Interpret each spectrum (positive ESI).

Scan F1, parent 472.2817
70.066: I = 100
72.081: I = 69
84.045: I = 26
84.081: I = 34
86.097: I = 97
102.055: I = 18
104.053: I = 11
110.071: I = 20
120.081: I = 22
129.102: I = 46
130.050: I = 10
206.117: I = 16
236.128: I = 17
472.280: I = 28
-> Composition C26H38N3O5+; not identified further. Likely class: Phenols. This scan alone may not settle the call. Eluted at 171 s.
Assigned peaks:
- 472.280 C26H38N3O5+ precursor
- 236.128 C13H18NO3+
- 206.117 C12H16NO2+
- 130.050 C5H8NO3+
- 129.102 C6H13N2O+
- 120.081 C8H10N+
- 110.071 C5H8N3+
- 102.055 C4H8NO2+
- 86.097 C5H12N+
- 84.081 C5H10N+
- 84.045 C4H6NO+
- 72.081 C4H10N+
- 70.066 C4H8N+

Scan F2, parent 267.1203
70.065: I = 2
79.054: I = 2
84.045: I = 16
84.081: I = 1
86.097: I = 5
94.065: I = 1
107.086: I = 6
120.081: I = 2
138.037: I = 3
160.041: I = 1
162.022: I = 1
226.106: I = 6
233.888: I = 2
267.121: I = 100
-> Fragments with one fitting formula: 120.081 C8H10N+, 107.086 C8H11+, 94.065 C6H8N+, 86.097 C5H12N+, 84.081 C5H10N+, 84.045 C4H6NO+, 79.054 C6H7+, 70.065 C4H8N+. Eluted at 160 s.

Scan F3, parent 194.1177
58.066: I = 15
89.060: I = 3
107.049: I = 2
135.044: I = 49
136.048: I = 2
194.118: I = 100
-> Tentatively (4-carboxyphenyl)methyl-trimethylazanium, C[N+](C)(C)Cc1ccc(C(=O)O)cc1 (C11H16NO2, [M]+). Eluted at 181 s.
Structure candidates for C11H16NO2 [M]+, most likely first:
- (4-carboxyphenyl)methyl-trimethylazanium, C[N+](C)(C)Cc1ccc(C(=O)O)cc1 (0.58)
- (3-carboxyphenyl)methyl-trimethylazanium, C[N+](C)(C)Cc1cccc(C(=O)O)c1 (0.06)
- something else (0.36)
Assigned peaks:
- 194.118 C11H16NO2+ precursor
- 135.044 C8H7O2+ (loss of C3H9N)
- 107.049 C7H7O+ (loss of C4H9NO)
- 58.066 C3H8N+ (loss of C8H8O2)

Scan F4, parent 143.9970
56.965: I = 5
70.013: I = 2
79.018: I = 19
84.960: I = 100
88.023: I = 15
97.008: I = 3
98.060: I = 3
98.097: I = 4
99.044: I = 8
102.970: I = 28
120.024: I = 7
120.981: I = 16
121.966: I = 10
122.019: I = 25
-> Reads as inorganic or metal-containing ion. This scan alone may not settle the call. Eluted at 144 s.

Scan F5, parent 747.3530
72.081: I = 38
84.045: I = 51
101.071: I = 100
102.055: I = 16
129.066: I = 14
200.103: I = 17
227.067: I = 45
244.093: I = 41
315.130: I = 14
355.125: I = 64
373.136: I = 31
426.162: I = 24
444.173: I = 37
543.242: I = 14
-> C30H51N8O14+; most likely C30H50N8O14 as [M+H]+. No structure assigned. Eluted at 133 s.
Assigned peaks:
- 244.093 C9H14N3O5+
- 227.067 C9H11N2O5+
- 200.103 C8H14N3O3+
- 129.066 C5H9N2O2+
- 102.055 C4H8NO2+
- 101.071 C4H9N2O+
- 84.045 C4H6NO+
- 72.081 C4H10N+

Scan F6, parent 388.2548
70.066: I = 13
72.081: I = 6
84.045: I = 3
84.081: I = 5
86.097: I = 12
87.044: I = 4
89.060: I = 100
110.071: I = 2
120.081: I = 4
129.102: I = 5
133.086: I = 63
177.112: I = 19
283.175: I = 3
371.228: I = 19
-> [M+NH4]+ of C16H34O9, probably Octaethylene glycol, OCCOCCOCCOCCOCCOCCOCCOCCO. Likely class: Organooxygen compounds. Eluted at 149 s.
Structure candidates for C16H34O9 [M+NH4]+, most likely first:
- Octaethylene glycol, OCCOCCOCCOCCOCCOCCOCCOCCO (0.90)
- something else (0.10)
Assigned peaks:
- 371.228 C16H35O9+ (loss of NH3)
- 177.112 C8H17O4+ from *CCOCCOCCOCCO
- 133.086 C6H13O3+ from *CCOCCOCCO
- 89.060 C4H9O2+ from *CCOCCO

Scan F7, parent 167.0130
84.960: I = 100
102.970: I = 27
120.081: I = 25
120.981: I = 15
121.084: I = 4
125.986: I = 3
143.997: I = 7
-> Reads as calcium adduct ion (CaC5H7N2O2+). Eluted at 147 s.

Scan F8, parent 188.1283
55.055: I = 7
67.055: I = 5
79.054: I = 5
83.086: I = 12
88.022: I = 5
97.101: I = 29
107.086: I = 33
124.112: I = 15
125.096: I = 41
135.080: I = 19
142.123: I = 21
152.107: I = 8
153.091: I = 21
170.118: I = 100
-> Tentatively 9-amino-9-oxononanoic acid, NC(=O)CCCCCCCC(=O)O (C9H17NO3, [M+H]+). Likely class: Fatty Acyls. Eluted at 153 s.
Structure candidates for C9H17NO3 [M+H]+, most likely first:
- 9-amino-9-oxononanoic acid, NC(=O)CCCCCCCC(=O)O (0.53)
- 8-amino-7-oxononanoic acid, CC(N)C(=O)CCCCCC(=O)O (0.07)
- 8-amino-2-methyl-8-oxooctanoic acid, CC(CCCCCC(N)=O)C(=O)O (0.05)
- something else (0.35)
Assigned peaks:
- 170.118 C9H16NO2+ (loss of H2O)
- 153.091 C9H13O2+ (loss of H2O + NH3)
- 152.107 C9H14NO+ (loss of 2 H2O)
- 142.123 C8H16NO+ (loss of CH2O2)
- 135.080 C9H11O+ (loss of 2 H2O + NH3)
- 125.096 C8H13O+ (loss of CH5NO2)
- 124.112 C8H14N+ (loss of CH2O2 + H2O)
- 107.086 C8H11+ (loss of CH7NO3)
- 97.101 C7H13+ (loss of C2H5NO3)
- 83.086 C6H11+ (loss of C3H7NO3)
- 79.054 C6H7+ (loss of C3H11NO3)
- 67.055 C5H7+ (loss of C4H11NO3)
- 55.055 C4H7+ (loss of C5H11NO3)

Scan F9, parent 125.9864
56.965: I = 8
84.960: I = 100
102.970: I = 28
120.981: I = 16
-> Reads as calcium adduct ion (CaC3H4NO2+). Eluted at 153 s.

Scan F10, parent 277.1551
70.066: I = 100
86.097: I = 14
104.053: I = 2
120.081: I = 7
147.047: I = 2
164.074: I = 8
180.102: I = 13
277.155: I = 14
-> Likely COC(=O)C(Cc1ccccc1)NC(=O)C1CCCN1 or a close isomer (C15H20N2O3, [M+H]+). Likely class: Carboxylic acids and derivatives. Eluted at 158 s.
Structure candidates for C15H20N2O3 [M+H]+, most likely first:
- COC(=O)C(Cc1ccccc1)NC(=O)C1CCCN1 (0.75)
- something else (0.25)
Assigned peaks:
- 277.155 C15H21N2O3+ precursor
- 180.102 C10H14NO2+ (loss of C5H7NO)
- 120.081 C8H10N+ (loss of C7H11NO3)
- 86.097 C5H12N+ (loss of C10H9NO3)
- 70.066 C4H8N+

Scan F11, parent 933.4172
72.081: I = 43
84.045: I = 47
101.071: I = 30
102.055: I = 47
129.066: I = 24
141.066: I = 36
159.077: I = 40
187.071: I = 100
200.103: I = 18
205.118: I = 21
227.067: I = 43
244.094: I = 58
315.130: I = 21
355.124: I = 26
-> Ion formula probably C37H61N10O18+. Eluted at 143 s.
Assigned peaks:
- 205.118 C8H17N2O4+
- 200.103 C8H14N3O3+
- 187.071 C7H11N2O4+
- 159.077 C6H11N2O3+
- 141.066 C6H9N2O2+
- 129.066 C5H9N2O2+
- 102.055 C4H8NO2+
- 101.071 C4H9N2O+
- 84.045 C4H6NO+
- 72.081 C4H10N+

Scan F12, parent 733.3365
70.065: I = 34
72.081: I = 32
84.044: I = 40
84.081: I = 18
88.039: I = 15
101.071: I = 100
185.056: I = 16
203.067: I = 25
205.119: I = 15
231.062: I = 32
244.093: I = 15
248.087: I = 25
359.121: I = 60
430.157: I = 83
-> Ion formula probably C29H49N8O14+. Eluted at 133 s.
Assigned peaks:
- 248.087 C8H14N3O6+
- 231.062 C8H11N2O6+
- 205.119 C8H17N2O4+
- 203.067 C7H11N2O5+
- 185.056 C7H9N2O4+
- 101.071 C4H9N2O+
- 88.039 C3H6NO2+
- 84.081 C5H10N+
- 84.044 C4H6NO+
- 72.081 C4H10N+
- 70.065 C4H8N+

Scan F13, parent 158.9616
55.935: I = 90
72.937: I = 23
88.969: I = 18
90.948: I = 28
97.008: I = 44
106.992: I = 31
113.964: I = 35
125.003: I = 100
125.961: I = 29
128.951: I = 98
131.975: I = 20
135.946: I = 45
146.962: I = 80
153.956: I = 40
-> Reads as inorganic or metal-containing ion. Eluted at 180 s.

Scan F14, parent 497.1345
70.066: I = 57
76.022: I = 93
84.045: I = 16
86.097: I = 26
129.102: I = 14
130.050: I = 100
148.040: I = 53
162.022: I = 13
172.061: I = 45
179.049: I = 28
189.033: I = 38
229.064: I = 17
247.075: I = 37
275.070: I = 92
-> C20H25N4O9S+; most likely C20H24N4O9S as [M+H]+. No structure assigned. Eluted at 157 s.
Structure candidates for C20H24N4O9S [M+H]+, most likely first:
- CC(=O)NC(CCC(=O)NC(CSC(=O)c1ccccc1NC=O)C(=O)NCC(=O)O)C(=O)O (in silico) (0.17)
- something else (0.83)
Assigned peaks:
- 172.061 C7H10NO4+
- 162.022 C5H8NO3S+
- 148.040 C8H6NO2+
- 130.050 C5H8NO3+
- 129.102 C6H13N2O+
- 86.097 C5H12N+
- 84.045 C4H6NO+
- 76.022 C2H6NS+
- 70.066 C4H8N+

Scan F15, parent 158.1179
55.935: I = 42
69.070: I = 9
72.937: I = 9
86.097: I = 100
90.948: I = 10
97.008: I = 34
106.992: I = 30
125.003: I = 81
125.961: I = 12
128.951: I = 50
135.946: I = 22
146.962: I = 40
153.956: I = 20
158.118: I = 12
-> Ion formula probably C8H16NO2+. This scan alone may not settle the call. Much of the strong signal is not assigned to this ion. Eluted at 155 s.

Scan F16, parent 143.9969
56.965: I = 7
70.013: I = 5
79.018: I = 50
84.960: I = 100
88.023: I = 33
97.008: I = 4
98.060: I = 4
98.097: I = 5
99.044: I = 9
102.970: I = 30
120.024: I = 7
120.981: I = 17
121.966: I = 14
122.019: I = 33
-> Reads as inorganic or metal-containing ion. This scan alone may not settle the call. Eluted at 175 s.

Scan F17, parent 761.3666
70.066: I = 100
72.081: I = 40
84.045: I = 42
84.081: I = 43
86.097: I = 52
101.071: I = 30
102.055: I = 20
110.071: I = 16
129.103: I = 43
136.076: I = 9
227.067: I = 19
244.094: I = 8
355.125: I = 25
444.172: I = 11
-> Ion formula probably C31H53N8O14+. Eluted at 157 s.
Assigned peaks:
- 244.094 C10H10N7O+
- 136.076 C8H10NO+
- 129.103 C6H13N2O+
- 110.071 C5H8N3+
- 102.055 C4H8NO2+
- 101.071 C4H9N2O+
- 86.097 C5H12N+
- 84.081 C5H10N+
- 84.045 C4H6NO+
- 72.081 C4H10N+
- 70.066 C4H8N+

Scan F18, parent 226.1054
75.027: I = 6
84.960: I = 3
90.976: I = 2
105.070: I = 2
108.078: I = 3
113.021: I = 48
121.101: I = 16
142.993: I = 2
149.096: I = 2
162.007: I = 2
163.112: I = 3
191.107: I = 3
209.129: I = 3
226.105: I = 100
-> C9H17NNaO4+; most likely C9H17NO4 as [M+Na]+. No structure assigned. Likely class: Carboxylic acids and derivatives. Eluted at 157 s.
Assigned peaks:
- 226.105 C9H17NNaO4+ precursor
- 121.101 C9H13+ (loss of H4NNaO4)
- 113.021 C3H6NaO3+ (loss of C6H11NO)
- 108.078 C5H11NNa+ (loss of C4H6O4)

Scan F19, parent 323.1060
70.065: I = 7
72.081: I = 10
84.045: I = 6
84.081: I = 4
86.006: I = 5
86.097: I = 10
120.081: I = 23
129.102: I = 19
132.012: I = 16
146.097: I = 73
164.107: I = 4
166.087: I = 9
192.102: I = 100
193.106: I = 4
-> Ranked ion formulas (unconfirmed): C15H19N2O4S+ 0.78. The first would be C15H18N2O4S as [M+H]+. If C15H19N2O4S+: assigned ions: 192.102 C11H14NO2+, 166.087 C9H12NO2+, 146.097 C10H12N+, 132.012 C4H6NO2S+, 129.102 C6H13N2O+, 120.081 C8H10N+, 86.097 C5H12N+, 86.006 C3H4NS+, 84.081 C5H10N+, 84.045 C4H6NO+, 72.081 C4H10N+, 70.065 C4H8N+. Eluted at 150 s.

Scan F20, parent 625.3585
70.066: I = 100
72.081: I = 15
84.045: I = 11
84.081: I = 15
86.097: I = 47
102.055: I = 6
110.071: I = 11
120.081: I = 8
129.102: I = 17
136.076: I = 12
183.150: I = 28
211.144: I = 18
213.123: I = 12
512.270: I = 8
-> C29H49N6O9+; most likely C29H48N6O9 as [M+H]+. No structure assigned. Likely class: Polypeptides. Eluted at 172 s.
Assigned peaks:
- 512.270 C23H38N5O8+ (loss of C6H11NO)
- 213.123 C10H17N2O3+
- 211.144 C11H19N2O2+
- 183.150 C10H19N2O+
- 136.076 C8H10NO+
- 129.102 C6H13N2O+
- 120.081 C8H10N+
- 110.071 C5H8N3+
- 102.055 C4H8NO2+
- 86.097 C5H12N+
- 84.081 C5H10N+
- 84.045 C4H6NO+
- 72.081 C4H10N+
- 70.066 C4H8N+

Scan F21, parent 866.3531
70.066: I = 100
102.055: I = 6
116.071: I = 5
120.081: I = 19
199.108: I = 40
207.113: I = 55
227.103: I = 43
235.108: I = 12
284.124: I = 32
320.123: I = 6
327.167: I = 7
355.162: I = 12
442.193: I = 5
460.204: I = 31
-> Ion formula probably C36H52N9O16+. Eluted at 138 s.
Structure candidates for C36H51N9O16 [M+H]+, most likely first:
- CC(NC(=O)C(CO)NC(=O)CNC(=O)C(CCC(=O)O)NC(=O)C1CCCN1C(=O)C(CC(=O)O)NC(=O)CNC(=O)C(Cc1ccccc1)NC(=O)C(N)CO)C(=O)O (in silico) (0.16)
- something else (0.84)
Assigned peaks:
- 320.123 C15H18N3O5+
- 284.124 C12H18N3O5+
- 235.108 C12H15N2O3+
- 227.103 C10H15N2O4+
- 207.113 C11H15N2O2+
- 199.108 C9H15N2O3+
- 120.081 C8H10N+
- 116.071 C5H10NO2+
- 102.055 C4H8NO2+
- 70.066 C4H8N+

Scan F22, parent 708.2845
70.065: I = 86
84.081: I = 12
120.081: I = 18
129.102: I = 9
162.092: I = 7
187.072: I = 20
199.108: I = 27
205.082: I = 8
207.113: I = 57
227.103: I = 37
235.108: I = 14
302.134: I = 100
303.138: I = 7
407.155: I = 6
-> Fragments with one fitting formula: 129.102 C6H13N2O+, 120.081 C8H10N+, 84.081 C5H10N+, 70.065 C4H8N+. Eluted at 134 s.

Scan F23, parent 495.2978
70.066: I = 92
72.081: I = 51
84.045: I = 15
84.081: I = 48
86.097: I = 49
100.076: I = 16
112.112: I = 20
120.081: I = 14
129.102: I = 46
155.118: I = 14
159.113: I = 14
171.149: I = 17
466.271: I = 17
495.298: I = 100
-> C28H39N4O4+; most likely C28H38N4O4 as [M+H]+. No structure assigned. Eluted at 148 s.
Structure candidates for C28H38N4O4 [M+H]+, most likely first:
- O=C1CC2NCCCNCCCCN(CCCN1)C(=O)CCc1ccc(O)c(c1)Oc1ccc2cc1 (in silico) (0.17)
- something else (0.83)
Assigned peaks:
- 495.298 C28H39N4O4+ precursor
- 466.271 C27H36N3O4+ (loss of CH3N)
- 171.149 C9H19N2O+
- 159.113 C7H15N2O2+
- 155.118 C8H15N2O+
- 129.102 C6H13N2O+
- 120.081 C8H10N+
- 112.112 C7H14N+
- 100.076 C5H10NO+
- 86.097 C5H12N+
- 84.081 C5H10N+
- 84.045 C4H6NO+
- 72.081 C4H10N+
- 70.066 C4H8N+

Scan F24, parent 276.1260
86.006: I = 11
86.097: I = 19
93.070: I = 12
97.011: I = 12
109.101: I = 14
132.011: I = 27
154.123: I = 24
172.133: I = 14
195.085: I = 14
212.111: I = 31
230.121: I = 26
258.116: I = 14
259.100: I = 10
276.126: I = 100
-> Tentatively 2-(7-carboxyheptyl)-1,3-thiazolidine-4-carboxylic acid, O=C(O)CCCCCCCC1NC(C(=O)O)CS1 (C12H21NO4S, [M+H]+). Eluted at 168 s.
Structure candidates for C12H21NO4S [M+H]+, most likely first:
- 2-(7-carboxyheptyl)-1,3-thiazolidine-4-carboxylic acid, O=C(O)CCCCCCCC1NC(C(=O)O)CS1 (0.68)
- something else (0.32)
Assigned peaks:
- 276.126 C12H22NO4S+ precursor
- 259.100 C12H19O4S+ (loss of NH3)
- 258.116 C12H20NO3S+ (loss of H2O)
- 230.121 C11H20NO2S+ (loss of CH2O2)
- 212.111 C11H18NOS+ (loss of CH2O2 + H2O)
- 195.085 C11H15OS+ (loss of CH7NO3)
- 172.133 C9H18NO2+ (loss of C3H4O2S)
- 154.123 C9H16NO+ (loss of C3H6O3S)
- 132.011 C4H6NO2S+ (loss of C8H16O2)
- 109.101 C8H13+ (loss of C4H9NO4S)
- 97.011 C5H5S+ (loss of C7H17NO4)
- 93.070 C7H9+ (loss of C5H13NO4S)
- 86.097 C5H12N+ (loss of C7H10O4S)
- 86.006 C3H4NS+ (loss of C9H18O4)

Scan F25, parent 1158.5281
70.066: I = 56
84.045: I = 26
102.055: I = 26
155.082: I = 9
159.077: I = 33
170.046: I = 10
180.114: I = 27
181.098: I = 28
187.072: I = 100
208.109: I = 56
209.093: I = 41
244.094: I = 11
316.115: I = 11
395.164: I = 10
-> Fragments with one fitting formula: 159.077 C6H11N2O3+, 155.082 C7H11N2O2+, 102.055 C4H8NO2+, 84.045 C4H6NO+, 70.066 C4H8N+. Eluted at 150 s.

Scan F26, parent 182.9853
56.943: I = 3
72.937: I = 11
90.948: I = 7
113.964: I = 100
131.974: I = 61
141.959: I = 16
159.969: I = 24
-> Reads as inorganic or metal-containing ion. Eluted at 180 s.

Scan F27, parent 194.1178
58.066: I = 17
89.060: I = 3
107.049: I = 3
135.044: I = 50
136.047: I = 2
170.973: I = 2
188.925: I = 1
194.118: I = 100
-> Tentatively (4-carboxyphenyl)methyl-trimethylazanium, C[N+](C)(C)Cc1ccc(C(=O)O)cc1 (C11H16NO2, [M]+). Eluted at 150 s.
Structure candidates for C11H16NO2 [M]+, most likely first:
- (4-carboxyphenyl)methyl-trimethylazanium, C[N+](C)(C)Cc1ccc(C(=O)O)cc1 (0.57)
- (3-carboxyphenyl)methyl-trimethylazanium, C[N+](C)(C)Cc1cccc(C(=O)O)c1 (0.06)
- something else (0.37)
Assigned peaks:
- 194.118 C11H16NO2+ precursor
- 135.044 C8H7O2+ (loss of C3H9N)
- 107.049 C7H7O+ (loss of C4H9NO)
- 58.066 C3H8N+ (loss of C8H8O2)

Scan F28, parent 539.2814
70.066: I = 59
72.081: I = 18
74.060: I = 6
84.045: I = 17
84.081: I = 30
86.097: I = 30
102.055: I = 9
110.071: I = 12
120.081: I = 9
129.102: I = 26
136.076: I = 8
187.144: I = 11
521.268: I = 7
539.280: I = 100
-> Ion formula probably C22H40N6NaO8+. The call may need more than this one scan. Eluted at 156 s.
Assigned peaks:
- 539.280 C22H40N6NaO8+ precursor
- 521.268 C22H38N6NaO7+ (loss of H2O)
- 187.144 C9H19N2O2+
- 136.076 C8H10NO+
- 129.102 C6H13N2O+
- 120.081 C8H10N+
- 110.071 C5H8N3+
- 102.055 C4H8NO2+
- 86.097 C5H12N+
- 84.081 C5H10N+
- 84.045 C4H6NO+
- 74.060 C3H8NO+
- 72.081 C4H10N+
- 70.066 C4H8N+

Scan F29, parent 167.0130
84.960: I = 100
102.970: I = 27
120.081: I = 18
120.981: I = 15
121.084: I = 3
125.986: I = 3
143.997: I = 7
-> Reads as calcium adduct ion (CaC5H7N2O2+). Eluted at 180 s.
